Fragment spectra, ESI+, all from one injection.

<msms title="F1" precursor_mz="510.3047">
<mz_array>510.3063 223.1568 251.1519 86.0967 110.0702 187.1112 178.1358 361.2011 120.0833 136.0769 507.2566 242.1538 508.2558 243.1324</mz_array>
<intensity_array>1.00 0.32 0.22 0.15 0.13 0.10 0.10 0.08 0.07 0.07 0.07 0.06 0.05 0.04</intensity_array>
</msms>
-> C23H40N7O6+; most likely C23H39N7O6 as [M+H]+. No structure assigned. tR 149 s.
Assigned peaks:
86.0967 C5H12N+
110.0702 C5H8N3+
136.0769 C8H10NO+
242.1538 C16H20NO+
510.3063 C23H40N7O6+ precursor

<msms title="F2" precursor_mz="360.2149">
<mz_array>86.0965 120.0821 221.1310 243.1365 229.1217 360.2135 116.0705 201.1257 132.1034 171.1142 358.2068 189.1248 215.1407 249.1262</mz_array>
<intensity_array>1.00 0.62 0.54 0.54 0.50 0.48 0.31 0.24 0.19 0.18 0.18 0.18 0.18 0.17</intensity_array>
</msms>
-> Ion formula probably C16H30N3O6+. tR 145 s.
Assigned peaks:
86.0965 C5H12N+
116.0705 C5H10NO2+
120.0821 C8H10N+
132.1034 C6H14NO2+
171.1142 C8H15N2O2+ (C8H15NO4 lost)
189.1248 C8H17N2O3+ (C8H13NO3 lost)
201.1257 C9H17N2O3+ (C7H13NO3 lost)
215.1407 C10H19N2O3+ (C6H11NO3 lost)
243.1365 C11H19N2O4+ (C5H11NO2 lost)
249.1262 C13H17N2O3+ (C3H13NO3 lost)

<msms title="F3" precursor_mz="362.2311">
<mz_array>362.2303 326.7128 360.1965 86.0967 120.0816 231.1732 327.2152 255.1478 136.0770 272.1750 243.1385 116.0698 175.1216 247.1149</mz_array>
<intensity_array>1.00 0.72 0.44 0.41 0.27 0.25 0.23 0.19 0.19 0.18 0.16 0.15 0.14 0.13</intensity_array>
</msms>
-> Small ions: 116.0698 C5H10NO2+, 86.0967 C5H12N+. Possible markers: 86.0967 (leucine or isoleucine immonium). tR 150 s.

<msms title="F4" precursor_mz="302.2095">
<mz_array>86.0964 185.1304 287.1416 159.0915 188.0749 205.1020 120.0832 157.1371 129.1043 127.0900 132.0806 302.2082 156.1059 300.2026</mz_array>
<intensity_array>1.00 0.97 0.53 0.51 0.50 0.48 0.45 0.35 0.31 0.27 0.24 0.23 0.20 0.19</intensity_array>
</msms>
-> C14H28N3O4+; most likely C14H27N3O4 as [M+H]+. No structure assigned. A better scan would help confirm this. tR 144 s.
Assigned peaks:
86.0964 C5H12N+
129.1043 C6H13N2O+ (C8H15NO3 lost)
132.0806 C9H10N+ (C5H18N2O4 lost)
159.0915 C10H11N2+ (C4H17NO4 lost)
185.1304 C9H17N2O2+ (C5H11NO2 lost)
302.2082 C14H28N3O4+ precursor
Possible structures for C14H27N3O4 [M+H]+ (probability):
Ala-Leu-Val, CC(C)CC(NC(=O)C(C)N)C(=O)NC(C(=O)O)C(C)C 16%
Ala-Ile-Val, CCC(C)C(NC(=O)C(C)N)C(=O)NC(C(=O)O)C(C)C 8%
Ala-Val-Leu, CC(C)CC(NC(=O)C(NC(=O)C(C)N)C(C)C)C(=O)O 3%
none of these 73%

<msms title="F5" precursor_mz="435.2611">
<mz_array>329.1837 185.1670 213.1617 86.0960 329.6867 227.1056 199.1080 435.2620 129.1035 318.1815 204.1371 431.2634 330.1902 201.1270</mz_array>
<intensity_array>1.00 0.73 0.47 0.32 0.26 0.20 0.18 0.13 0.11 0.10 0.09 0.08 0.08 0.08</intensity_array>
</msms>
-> Small ions: 86.0960 C5H12N+. Possible markers: 86.0960 (leucine or isoleucine immonium). tR 150 s.

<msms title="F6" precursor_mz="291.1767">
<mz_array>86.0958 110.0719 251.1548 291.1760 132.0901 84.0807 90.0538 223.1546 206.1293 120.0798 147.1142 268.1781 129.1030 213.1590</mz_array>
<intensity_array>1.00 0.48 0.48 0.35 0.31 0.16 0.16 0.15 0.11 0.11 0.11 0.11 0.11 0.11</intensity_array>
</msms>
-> Small ions: 90.0538 C3H8NO2+, 86.0958 C5H12N+, 84.0807 C5H10N+. Possible markers: 86.0958 (leucine or isoleucine immonium), 84.0807 (lysine or pipecolate immonium). tR 143 s.

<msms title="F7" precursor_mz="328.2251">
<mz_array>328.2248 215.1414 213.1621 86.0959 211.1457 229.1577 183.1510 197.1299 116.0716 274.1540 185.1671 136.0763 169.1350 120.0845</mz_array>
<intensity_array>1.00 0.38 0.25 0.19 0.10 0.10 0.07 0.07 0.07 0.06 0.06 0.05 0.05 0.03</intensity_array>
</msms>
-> Tentatively Ile-Pro-Val, CCC(C)C(N)C(=O)N1CCCC1C(=O)NC(C(=O)O)C(C)C or a related isomer (C16H29N3O4, [M+H]+). tR 147 s.
Assigned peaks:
86.0959 C5H12N+
116.0716 C5H10NO2+
136.0763 C8H10NO+ (C8H20N2O3 lost)
169.1350 C9H17N2O+ (C7H13NO3 lost)
183.1510 C10H19N2O+ (C6H11NO3 lost)
185.1671 C10H21N2O+ (C6H9NO3 lost)
197.1299 C10H17N2O2+ (C6H13NO2 lost)
211.1457 C11H19N2O2+ (C5H11NO2 lost)
213.1621 C11H21N2O2+ (C5H9NO2 lost)
328.2248 C16H30N3O4+ precursor
Possible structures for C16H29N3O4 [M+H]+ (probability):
Ile-Pro-Val, CCC(C)C(N)C(=O)N1CCCC1C(=O)NC(C(=O)O)C(C)C 14%
Leu-Pro-Val, CC(C)CC(N)C(=O)N1CCCC1C(=O)NC(C(=O)O)C(C)C 6%
Leu-Val-Pro, CC(C)CC(N)C(=O)NC(C(=O)N1CCCC1C(=O)O)C(C)C 3%
none of these 77%

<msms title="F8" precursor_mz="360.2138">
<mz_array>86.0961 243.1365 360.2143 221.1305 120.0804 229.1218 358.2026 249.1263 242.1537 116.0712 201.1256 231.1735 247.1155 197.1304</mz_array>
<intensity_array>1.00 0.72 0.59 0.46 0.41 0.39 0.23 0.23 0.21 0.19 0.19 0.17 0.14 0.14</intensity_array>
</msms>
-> Ion formula probably C16H30N3O6+. tR 143 s.
Assigned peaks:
86.0961 C5H12N+
116.0712 C5H10NO2+
120.0804 C8H10N+
197.1304 C10H17N2O2+ (C6H13NO4 lost)
201.1256 C9H17N2O3+ (C7H13NO3 lost)
242.1537 C11H20N3O3+ (C5H10O3 lost)
243.1365 C11H19N2O4+ (C5H11NO2 lost)
249.1263 C13H17N2O3+ (C3H13NO3 lost)
360.2143 C16H30N3O6+ precursor

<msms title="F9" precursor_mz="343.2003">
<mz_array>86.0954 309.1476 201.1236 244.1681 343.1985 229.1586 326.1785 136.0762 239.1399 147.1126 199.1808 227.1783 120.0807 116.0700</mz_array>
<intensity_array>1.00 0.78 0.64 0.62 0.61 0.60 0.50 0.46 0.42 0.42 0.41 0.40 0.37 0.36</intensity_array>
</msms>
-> C15H27N4O5+; most likely C15H26N4O5 as [M+H]+. No structure assigned. A better scan would help confirm this. tR 145 s.
Assigned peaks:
86.0954 C5H12N+
116.0700 C5H10NO2+
120.0807 C8H10N+
136.0762 C8H10NO+
147.1126 C6H15N2O2+ (C9H12N2O3 lost)
199.1808 C11H23N2O+ (C4H4N2O4 lost)
201.1236 C9H17N2O3+ (C6H10N2O2 lost)
227.1783 C12H23N2O2+ (C3H4N2O3 lost)
239.1399 C12H19N2O3+ (C3H8N2O2 lost)
244.1681 C11H22N3O3+ (C4H5NO2 lost)
343.1985 C15H27N4O5+ precursor

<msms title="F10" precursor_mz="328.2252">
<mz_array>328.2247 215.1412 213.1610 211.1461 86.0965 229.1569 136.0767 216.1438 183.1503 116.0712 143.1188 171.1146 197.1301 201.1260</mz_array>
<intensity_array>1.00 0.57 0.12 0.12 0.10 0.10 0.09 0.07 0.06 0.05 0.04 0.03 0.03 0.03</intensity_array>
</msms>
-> Tentatively Ile-Pro-Val, CCC(C)C(N)C(=O)N1CCCC1C(=O)NC(C(=O)O)C(C)C or a related isomer (C16H29N3O4, [M+H]+). tR 145 s.
Assigned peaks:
86.0965 C5H12N+
116.0712 C5H10NO2+
136.0767 C8H10NO+ (C8H20N2O3 lost)
143.1188 C7H15N2O+ (C9H15NO3 lost)
171.1146 C8H15N2O2+ (C8H15NO2 lost)
183.1503 C10H19N2O+ (C6H11NO3 lost)
197.1301 C10H17N2O2+ (C6H13NO2 lost)
211.1461 C11H19N2O2+ (C5H11NO2 lost)
213.1610 C11H21N2O2+ (C5H9NO2 lost)
215.1412 C10H19N2O3+ (C6H11NO lost)
229.1569 C11H21N2O3+ (C5H9NO lost)
328.2247 C16H30N3O4+ precursor
Possible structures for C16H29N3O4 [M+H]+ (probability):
Ile-Pro-Val, CCC(C)C(N)C(=O)N1CCCC1C(=O)NC(C(=O)O)C(C)C 14%
Leu-Pro-Val, CC(C)CC(N)C(=O)N1CCCC1C(=O)NC(C(=O)O)C(C)C 6%
Leu-Val-Pro, CC(C)CC(N)C(=O)NC(C(=O)N1CCCC1C(=O)O)C(C)C 3%
none of these 77%

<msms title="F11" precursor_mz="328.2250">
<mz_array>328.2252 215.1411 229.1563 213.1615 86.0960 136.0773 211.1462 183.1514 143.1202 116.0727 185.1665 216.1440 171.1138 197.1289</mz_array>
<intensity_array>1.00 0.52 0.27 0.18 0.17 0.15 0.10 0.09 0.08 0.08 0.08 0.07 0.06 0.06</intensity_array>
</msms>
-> Tentatively Ile-Pro-Val, CCC(C)C(N)C(=O)N1CCCC1C(=O)NC(C(=O)O)C(C)C or a related isomer (C16H29N3O4, [M+H]+). tR 144 s.
Assigned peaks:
86.0960 C5H12N+
116.0727 C5H10NO2+
136.0773 C8H10NO+ (C8H20N2O3 lost)
143.1202 C7H15N2O+ (C9H15NO3 lost)
171.1138 C8H15N2O2+ (C8H15NO2 lost)
183.1514 C10H19N2O+ (C6H11NO3 lost)
185.1665 C10H21N2O+ (C6H9NO3 lost)
197.1289 C10H17N2O2+ (C6H13NO2 lost)
211.1462 C11H19N2O2+ (C5H11NO2 lost)
213.1615 C11H21N2O2+ (C5H9NO2 lost)
215.1411 C10H19N2O3+ (C6H11NO lost)
229.1563 C11H21N2O3+ (C5H9NO lost)
328.2252 C16H30N3O4+ precursor
Possible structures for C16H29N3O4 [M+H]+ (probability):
Ile-Pro-Val, CCC(C)C(N)C(=O)N1CCCC1C(=O)NC(C(=O)O)C(C)C 14%
Leu-Pro-Val, CC(C)CC(N)C(=O)N1CCCC1C(=O)NC(C(=O)O)C(C)C 6%
Leu-Val-Pro, CC(C)CC(N)C(=O)NC(C(=O)N1CCCC1C(=O)O)C(C)C 3%
none of these 77%

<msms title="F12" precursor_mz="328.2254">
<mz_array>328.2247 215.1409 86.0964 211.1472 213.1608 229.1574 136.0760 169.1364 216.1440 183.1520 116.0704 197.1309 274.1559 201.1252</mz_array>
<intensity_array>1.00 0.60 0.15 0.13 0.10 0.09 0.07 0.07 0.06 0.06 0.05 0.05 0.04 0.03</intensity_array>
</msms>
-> Tentatively Ile-Pro-Val, CCC(C)C(N)C(=O)N1CCCC1C(=O)NC(C(=O)O)C(C)C or a related isomer (C16H29N3O4, [M+H]+). tR 146 s.
Assigned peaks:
86.0964 C5H12N+
116.0704 C5H10NO2+
136.0760 C8H10NO+ (C8H20N2O3 lost)
183.1520 C10H19N2O+ (C6H11NO3 lost)
197.1309 C10H17N2O2+ (C6H13NO2 lost)
201.1252 C9H17N2O3+ (C7H13NO lost)
211.1472 C11H19N2O2+ (C5H11NO2 lost)
213.1608 C11H21N2O2+ (C5H9NO2 lost)
215.1409 C10H19N2O3+ (C6H11NO lost)
229.1574 C11H21N2O3+ (C5H9NO lost)
328.2247 C16H30N3O4+ precursor
Possible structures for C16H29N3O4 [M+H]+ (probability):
Ile-Pro-Val, CCC(C)C(N)C(=O)N1CCCC1C(=O)NC(C(=O)O)C(C)C 14%
Leu-Pro-Val, CC(C)CC(N)C(=O)N1CCCC1C(=O)NC(C(=O)O)C(C)C 6%
Leu-Val-Pro, CC(C)CC(N)C(=O)NC(C(=O)N1CCCC1C(=O)O)C(C)C 3%
none of these 77%

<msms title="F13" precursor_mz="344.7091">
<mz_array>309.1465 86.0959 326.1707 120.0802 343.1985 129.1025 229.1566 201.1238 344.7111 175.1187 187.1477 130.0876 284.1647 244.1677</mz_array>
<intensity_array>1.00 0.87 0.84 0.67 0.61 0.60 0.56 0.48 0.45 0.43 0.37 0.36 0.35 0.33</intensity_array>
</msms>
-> Small ions: 86.0959 C5H12N+. Possible markers: 86.0959 (leucine or isoleucine immonium). tR 145 s.

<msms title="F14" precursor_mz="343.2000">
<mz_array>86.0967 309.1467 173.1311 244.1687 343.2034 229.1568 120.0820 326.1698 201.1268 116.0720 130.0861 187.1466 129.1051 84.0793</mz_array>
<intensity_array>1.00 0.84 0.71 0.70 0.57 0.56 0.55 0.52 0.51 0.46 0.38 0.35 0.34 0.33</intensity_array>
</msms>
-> C15H27N4O5+; most likely C15H26N4O5 as [M+H]+. No structure assigned. A better scan would help confirm this. tR 145 s.
Assigned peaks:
84.0793 C5H10N+
86.0967 C5H12N+
116.0720 C5H10NO2+
120.0820 C8H10N+
130.0861 C6H12NO2+
173.1311 C8H17N2O2+ (C7H10N2O3 lost)
187.1466 C9H19N2O2+ (C6H8N2O3 lost)
229.1568 C11H21N2O3+ (C4H6N2O2 lost)
326.1698 C15H24N3O5+ (NH3 lost)

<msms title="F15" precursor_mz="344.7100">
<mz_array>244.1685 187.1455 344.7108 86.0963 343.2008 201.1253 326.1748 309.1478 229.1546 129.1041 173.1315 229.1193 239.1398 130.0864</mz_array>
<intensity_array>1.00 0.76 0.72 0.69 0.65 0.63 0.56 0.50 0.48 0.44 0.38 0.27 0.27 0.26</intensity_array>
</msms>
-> Small ions: 86.0963 C5H12N+. Possible markers: 86.0963 (leucine or isoleucine immonium). tR 144 s.

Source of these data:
Organism: Mus musculus
Acquired on: maXis
Preparation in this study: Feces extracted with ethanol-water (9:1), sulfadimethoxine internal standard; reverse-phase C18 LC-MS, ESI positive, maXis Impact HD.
This injection: treatment: high-fat diet; genotype: Cd8a knockout; method: reverse phase C18, ESI positive, maXis Impact HD; material: feces; extract: ethanol-water (9:1); strain: C57Bl/6; time: 11 months; health: obese, CD8KO; antibiotics: none
Title: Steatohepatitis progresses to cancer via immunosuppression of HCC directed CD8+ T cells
